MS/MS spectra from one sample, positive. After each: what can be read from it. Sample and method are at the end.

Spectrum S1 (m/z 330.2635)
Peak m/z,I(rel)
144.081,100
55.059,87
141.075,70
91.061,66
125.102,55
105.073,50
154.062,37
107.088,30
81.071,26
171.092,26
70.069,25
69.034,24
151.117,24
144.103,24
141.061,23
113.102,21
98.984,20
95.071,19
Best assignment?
Best ion formula, uncertain: C18H36NO4+. RT 1006 s.

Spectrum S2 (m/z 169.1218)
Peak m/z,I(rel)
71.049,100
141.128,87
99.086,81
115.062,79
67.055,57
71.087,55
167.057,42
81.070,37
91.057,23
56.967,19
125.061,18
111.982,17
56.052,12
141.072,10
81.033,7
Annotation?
Ion formula C10H17O2+; adduct and structure open. RT 1007 s.

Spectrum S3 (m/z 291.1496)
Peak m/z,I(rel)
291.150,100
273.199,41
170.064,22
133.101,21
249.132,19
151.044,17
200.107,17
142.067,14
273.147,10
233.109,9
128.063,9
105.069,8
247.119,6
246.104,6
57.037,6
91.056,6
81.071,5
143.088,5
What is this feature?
By mass alone: 133.101 C10H13+, 81.071 C6H9+. RT 1003 s.

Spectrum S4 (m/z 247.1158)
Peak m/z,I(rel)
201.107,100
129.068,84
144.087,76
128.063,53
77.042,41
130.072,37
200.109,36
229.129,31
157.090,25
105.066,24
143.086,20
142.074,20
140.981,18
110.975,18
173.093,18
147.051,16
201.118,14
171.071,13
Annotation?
Ion formula C14H16NO3+; adduct and structure open. The selected precursor is its M+1 isotope peak. RT 1003 s.

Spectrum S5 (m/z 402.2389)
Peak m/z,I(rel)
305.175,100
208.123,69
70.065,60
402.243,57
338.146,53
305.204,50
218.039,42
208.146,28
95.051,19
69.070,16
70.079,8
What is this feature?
By mass alone: 70.065 C4H8N+, 69.070 C5H9+. Possible markers: 70.065 (proline immonium). RT 1010 s.

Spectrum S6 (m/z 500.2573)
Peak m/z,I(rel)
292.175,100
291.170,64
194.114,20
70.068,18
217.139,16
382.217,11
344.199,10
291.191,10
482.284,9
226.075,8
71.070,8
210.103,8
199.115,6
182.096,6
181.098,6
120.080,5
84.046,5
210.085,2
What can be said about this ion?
Ion C26H35N4O6+, likely [M+H]+ of C26H34N4O6; structure open. The selected precursor is its M+1 isotope peak. RT 1015 s.

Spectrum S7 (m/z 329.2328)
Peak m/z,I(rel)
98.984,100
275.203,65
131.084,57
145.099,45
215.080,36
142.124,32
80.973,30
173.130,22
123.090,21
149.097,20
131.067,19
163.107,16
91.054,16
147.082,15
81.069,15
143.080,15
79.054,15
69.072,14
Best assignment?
Neutral losses: 3 H2O to 275.203. By mass alone: 91.054 C7H7+. Possible markers: 91.054 (benzyl or tropylium). RT 1008 s.

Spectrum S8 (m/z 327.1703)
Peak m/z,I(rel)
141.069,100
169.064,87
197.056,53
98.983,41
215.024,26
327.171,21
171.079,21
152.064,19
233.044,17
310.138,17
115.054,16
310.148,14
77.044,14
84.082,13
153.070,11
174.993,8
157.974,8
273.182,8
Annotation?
Ion formula C19H23N2O3+; adduct and structure open. This scan alone may not settle the call. RT 1007 s.

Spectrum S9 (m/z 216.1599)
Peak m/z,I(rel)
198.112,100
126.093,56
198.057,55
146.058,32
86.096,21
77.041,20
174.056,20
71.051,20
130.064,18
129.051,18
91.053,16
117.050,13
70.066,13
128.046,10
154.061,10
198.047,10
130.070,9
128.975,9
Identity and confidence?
Ion C11H22NO3+, likely [M+H]+ of C11H21NO3; structure open. Some main peaks are unassigned, so the spectrum may be mixed. RT 1015 s.

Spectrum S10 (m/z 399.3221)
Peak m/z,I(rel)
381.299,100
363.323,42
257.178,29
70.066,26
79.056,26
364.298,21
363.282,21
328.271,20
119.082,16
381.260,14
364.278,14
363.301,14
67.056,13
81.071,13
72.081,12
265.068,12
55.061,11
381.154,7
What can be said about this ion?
Neutral losses: 2 H2O to 363.301. By mass alone: 72.081 C4H10N+, 70.066 C4H8N+. Possible markers: 70.066 (proline immonium). RT 1004 s.

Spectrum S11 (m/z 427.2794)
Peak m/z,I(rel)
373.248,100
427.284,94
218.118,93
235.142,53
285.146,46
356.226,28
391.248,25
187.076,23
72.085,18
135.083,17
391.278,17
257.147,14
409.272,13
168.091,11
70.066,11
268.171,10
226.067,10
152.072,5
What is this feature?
Neutral losses: 3 H2O to 373.248. By mass alone: 70.066 C4H8N+. RT 1008 s.

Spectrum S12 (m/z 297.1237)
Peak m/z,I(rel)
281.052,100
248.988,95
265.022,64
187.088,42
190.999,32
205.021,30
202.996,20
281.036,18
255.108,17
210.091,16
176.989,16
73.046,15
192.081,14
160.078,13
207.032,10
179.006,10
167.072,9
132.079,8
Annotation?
Unknown. RT 1012 s.

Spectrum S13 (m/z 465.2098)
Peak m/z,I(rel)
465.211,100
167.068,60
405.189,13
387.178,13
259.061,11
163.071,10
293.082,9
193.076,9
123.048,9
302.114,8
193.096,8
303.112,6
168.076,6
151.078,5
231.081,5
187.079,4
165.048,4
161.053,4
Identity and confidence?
Best ion formula, uncertain: C24H33O9+. Another ion of the same compound would help confirm this. RT 1003 s.

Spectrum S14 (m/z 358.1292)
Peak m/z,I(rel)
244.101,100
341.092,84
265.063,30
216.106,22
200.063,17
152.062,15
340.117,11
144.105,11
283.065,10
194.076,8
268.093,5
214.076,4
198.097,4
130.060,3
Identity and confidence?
Candidate ion formulas, none certain: C14H25NNaO6S+, score 0.10. RT 1008 s.

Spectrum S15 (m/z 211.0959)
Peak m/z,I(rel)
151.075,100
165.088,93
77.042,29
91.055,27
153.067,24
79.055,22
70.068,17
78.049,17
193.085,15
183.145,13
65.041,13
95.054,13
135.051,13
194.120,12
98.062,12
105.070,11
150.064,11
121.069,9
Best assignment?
Best ion formula, uncertain: C11H15O4+. The call may need more than this one scan. RT 1009 s.

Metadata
Source given for the study: vinegar
MS platform: Agilent 5977B,  TripleTOF5600
Material: commercial vinegar
Data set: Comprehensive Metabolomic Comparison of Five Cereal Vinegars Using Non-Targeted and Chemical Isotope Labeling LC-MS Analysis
Keywords: GC-MS, LC-MS
Repository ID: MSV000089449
